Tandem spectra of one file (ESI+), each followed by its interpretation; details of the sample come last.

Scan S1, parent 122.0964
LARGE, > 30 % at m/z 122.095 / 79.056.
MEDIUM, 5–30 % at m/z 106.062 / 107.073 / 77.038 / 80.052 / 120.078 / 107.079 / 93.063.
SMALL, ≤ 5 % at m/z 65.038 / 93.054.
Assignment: Losses from the precursor: C2H7N to 77.038. Low-mass fragments fit 79.056 C6H7+. Retention 125 s.

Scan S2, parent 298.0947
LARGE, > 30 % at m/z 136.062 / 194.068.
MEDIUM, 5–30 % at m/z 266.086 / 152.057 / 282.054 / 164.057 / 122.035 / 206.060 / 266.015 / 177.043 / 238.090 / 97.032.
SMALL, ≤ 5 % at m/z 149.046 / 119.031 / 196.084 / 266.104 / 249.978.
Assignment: Ion formula probably C11H16N5O3S+. This scan alone may not settle the call. Confidence 0.76. Retention 129 s.
Ranked candidates for C11H15N5O3S [M+H]+: 0.18 5'-methylthioadenosine, CSCC1OC(n2cnc3c(N)ncnc32)C(O)C1O | 0.04 CSC1C(O)C(CO)OC1n1cnc2c(N)ncnc21 | 0.78 not listed
Peaks: 122.035 = C5H4N3O+ | 136.062 = C5H6N5+ | 149.046 = C6H5N4O+ | 152.057 = C5H6N5O+ | 164.057 = C6H6N5O+ | 177.043 = C4H9N4O2S+ | 194.068 = C7H8N5O2+ | 196.084 = C7H10N5O2+ | 206.060 = C6H12N3O3S+ loss of C5H4N2

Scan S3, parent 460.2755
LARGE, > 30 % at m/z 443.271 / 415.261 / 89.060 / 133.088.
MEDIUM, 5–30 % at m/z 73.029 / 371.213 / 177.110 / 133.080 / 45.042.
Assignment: Ion formula C19H42NO11+; adduct and structure open. Likely class: Carboxylic acids and derivatives. This scan alone may not settle the call. Confidence 0.95. Retention 147 s.
Peaks: 73.029 = C3H5O2+ | 89.060 = C4H9O2+

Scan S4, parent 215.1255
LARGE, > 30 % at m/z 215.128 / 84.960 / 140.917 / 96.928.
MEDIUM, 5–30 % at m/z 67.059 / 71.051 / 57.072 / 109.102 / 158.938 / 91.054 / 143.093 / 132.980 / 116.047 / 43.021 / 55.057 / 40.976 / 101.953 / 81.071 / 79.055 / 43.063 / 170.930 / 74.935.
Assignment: No confident match or formula. Retention 147 s.

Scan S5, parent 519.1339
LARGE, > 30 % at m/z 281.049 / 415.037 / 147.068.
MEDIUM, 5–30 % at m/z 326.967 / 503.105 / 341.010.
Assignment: Likely siloxane background ion. Confidence 0.95. Retention 148 s.

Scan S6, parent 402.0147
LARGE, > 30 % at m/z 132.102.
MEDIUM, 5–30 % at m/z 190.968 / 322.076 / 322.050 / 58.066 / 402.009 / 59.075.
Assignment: Low-mass fragments fit 58.066 C3H8N+. Candidate ion formulas, none certain: C9H17NNaO11S2+ (score 0.45, explains 90%). Retention 156 s.

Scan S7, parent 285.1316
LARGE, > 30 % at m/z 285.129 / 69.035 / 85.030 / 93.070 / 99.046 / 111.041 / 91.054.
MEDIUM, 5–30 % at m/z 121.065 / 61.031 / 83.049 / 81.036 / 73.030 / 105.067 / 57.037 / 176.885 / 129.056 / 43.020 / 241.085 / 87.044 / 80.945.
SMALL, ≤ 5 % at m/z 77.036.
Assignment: Losses from the precursor: C6H12O6 to 105.067. Low-mass fragments fit 87.044 C4H7O2+, 85.030 C4H5O2+, 73.030 C3H5O2+. Retention 173 s.

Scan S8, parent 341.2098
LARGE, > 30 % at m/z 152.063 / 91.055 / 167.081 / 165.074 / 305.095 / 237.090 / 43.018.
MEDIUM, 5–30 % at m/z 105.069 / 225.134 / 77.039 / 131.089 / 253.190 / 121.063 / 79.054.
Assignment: Low-mass fragments fit 91.055 C7H7+, 77.039 C6H5+, 43.018 C2H3O+. Commonly read as 91.055 (benzyl or tropylium), though other structures fit. Retention 202 s.

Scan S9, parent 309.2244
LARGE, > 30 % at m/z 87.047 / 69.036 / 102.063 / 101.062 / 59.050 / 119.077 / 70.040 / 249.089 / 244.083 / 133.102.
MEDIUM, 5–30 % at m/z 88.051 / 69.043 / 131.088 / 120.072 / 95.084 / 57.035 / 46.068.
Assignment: Low-mass fragments fit 133.102 C10H13+, 69.043 C3H5N2+, 59.050 C3H7O+. Retention 217 s.

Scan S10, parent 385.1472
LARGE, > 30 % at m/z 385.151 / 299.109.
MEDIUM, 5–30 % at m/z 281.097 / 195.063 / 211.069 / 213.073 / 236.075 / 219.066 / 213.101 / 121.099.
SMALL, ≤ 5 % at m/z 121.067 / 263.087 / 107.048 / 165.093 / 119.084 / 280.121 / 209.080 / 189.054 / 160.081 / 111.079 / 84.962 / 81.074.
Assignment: Ion formula C16H26NaO9+; adduct and structure open. This scan alone may not settle the call. Retention 225 s.

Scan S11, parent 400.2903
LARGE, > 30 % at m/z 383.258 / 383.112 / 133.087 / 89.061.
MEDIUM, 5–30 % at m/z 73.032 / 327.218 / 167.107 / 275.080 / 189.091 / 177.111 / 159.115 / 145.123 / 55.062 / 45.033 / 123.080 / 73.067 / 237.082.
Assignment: Ion formula probably C18H42NO8+. This spectrum alone may not be enough to confirm it. Much of the strong signal is not assigned to this ion. Retention 237 s.

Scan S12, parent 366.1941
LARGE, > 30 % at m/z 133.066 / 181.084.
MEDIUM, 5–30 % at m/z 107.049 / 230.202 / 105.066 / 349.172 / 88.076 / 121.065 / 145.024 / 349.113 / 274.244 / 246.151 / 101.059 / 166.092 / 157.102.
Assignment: Low-mass fragments fit 157.102 C12H13+, 88.076 C4H10NO+. Retention 239 s.

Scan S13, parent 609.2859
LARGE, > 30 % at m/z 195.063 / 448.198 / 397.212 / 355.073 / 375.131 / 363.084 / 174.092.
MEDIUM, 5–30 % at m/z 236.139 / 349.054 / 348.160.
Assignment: Tentatively Reserpine, COC(=O)C1C2CC3c4[nH]c5cc(OC)ccc5c4CCN3CC2CC(OC(=O)c2cc(OC)c(OC)c(OC)c2)C1OC (C33H40N2O9, [M+H]+). Confidence 0.53. Retention 247 s.
Ranked candidates for C33H40N2O9 [M+H]+: 0.53 Reserpine, COC(=O)C1C2CC3c4[nH]c5cc(OC)ccc5c4CCN3CC2CC(OC(=O)c2cc(OC)c(OC)c(OC)c2)C1OC | 0.12 Methoserpidine, COC(=O)C1C2CC3c4[nH]c5ccc(OC)cc5c4CCN3CC2CC(OC(=O)c2cc(OC)c(OC)c(OC)c2)C1OC | 0.35 not listed
Peaks: 174.092 = C11H12NO+ | 195.063 = C5H11N2O6+ | 348.160 = C22H22NO3+ | 349.054 = C16H13O9+ | 397.212 = C23H29N2O4+ | 448.198 = C23H30NO8+

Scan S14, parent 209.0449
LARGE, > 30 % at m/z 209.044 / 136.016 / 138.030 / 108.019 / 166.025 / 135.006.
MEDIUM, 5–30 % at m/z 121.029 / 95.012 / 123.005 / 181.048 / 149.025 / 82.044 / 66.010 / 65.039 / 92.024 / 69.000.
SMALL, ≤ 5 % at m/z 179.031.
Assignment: Ion formula probably C10H9O5+. This spectrum alone may not be enough to confirm it. Confidence 0.54. Retention 257 s.
Peaks: 65.039 = C5H5+ | 95.012 = C5H3O2+ | 121.029 = C7H5O2+ loss of C3H4O3 | 149.025 = C8H5O3+ loss of C2H4O2 | 209.044 = C10H9O5+ precursor

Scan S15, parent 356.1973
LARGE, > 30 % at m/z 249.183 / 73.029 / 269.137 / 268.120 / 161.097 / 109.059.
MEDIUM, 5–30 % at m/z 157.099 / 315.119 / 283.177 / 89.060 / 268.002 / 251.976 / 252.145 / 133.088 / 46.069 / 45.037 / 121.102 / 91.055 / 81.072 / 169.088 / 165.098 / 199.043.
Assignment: Low-mass fragments fit 121.102 C9H13+, 91.055 C7H7+, 89.060 C4H9O2+, 73.029 C3H5O2+. Commonly read as 91.055 (benzyl or tropylium), 89.060 (polyethylene glycol unit), though other structures fit. Retention 263 s.

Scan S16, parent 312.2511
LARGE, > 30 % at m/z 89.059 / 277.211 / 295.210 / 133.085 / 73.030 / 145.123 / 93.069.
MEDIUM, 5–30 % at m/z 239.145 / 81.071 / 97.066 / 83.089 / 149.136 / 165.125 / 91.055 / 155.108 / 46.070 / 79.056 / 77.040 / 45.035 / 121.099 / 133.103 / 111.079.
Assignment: Ion formula probably C18H34NO3+. This ion alone may not settle the call. Confidence 0.71. Retention 268 s.
Peaks: 45.035 = C2H5O+ | 73.030 = C3H5O2+ | 77.040 = C6H5+ | 81.071 = C6H9+ | 91.055 = C7H7+ | 93.069 = C7H9+ | 97.066 = C6H9O+ | 111.079 = C7H11O+ | 133.103 = C10H13+ | 145.123 = C8H17O2+ | 155.108 = C9H15O2+

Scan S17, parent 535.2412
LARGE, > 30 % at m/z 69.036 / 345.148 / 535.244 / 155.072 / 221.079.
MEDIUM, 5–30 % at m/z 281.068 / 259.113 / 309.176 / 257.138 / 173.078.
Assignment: Ion formula probably C24H39O13+. This ion alone may not settle the call. Retention 278 s.

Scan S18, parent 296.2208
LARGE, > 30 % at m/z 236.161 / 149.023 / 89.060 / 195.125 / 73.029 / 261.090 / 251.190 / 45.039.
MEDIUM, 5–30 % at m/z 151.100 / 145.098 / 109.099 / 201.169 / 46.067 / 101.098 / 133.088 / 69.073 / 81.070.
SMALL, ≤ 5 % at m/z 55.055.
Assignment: Low-mass fragments fit 89.060 C4H9O2+, 73.029 C3H5O2+. Commonly read as 89.060 (polyethylene glycol unit), though other structures fit. Retention 281 s.

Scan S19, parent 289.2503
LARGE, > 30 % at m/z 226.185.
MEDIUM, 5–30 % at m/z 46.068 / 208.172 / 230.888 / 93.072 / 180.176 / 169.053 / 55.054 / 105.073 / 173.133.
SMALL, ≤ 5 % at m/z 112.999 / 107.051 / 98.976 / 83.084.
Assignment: Low-mass fragments fit 55.054 C4H7+. Retention 294 s.

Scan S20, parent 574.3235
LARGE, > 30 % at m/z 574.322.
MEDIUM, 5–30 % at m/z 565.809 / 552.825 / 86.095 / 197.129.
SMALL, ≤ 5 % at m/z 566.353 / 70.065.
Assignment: Low-mass fragments fit 86.095 C5H12N+, 70.065 C4H8N+. Commonly read as 86.095 (leucine or isoleucine immonium), though other structures fit. Retention 325 s.

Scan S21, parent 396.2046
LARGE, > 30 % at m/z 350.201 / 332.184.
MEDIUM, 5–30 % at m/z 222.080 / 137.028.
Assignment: Losses from the precursor: CH2O2 to 350.201. Candidate ion formulas, none certain: C17H34NO7S+ (score 0.19, explains 93%). Retention 342 s.

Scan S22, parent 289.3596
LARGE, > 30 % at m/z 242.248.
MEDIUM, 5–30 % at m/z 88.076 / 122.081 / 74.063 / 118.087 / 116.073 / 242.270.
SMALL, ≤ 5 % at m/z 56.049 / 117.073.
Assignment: Low-mass fragments fit 88.076 C4H10NO+. Retention 356 s.

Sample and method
Source given for the study: unidentified soil organisms
MS platform: TripleTOF 5600
Run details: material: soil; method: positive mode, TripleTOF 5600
Dataset: Nitrogen deposition soil samples
Accession: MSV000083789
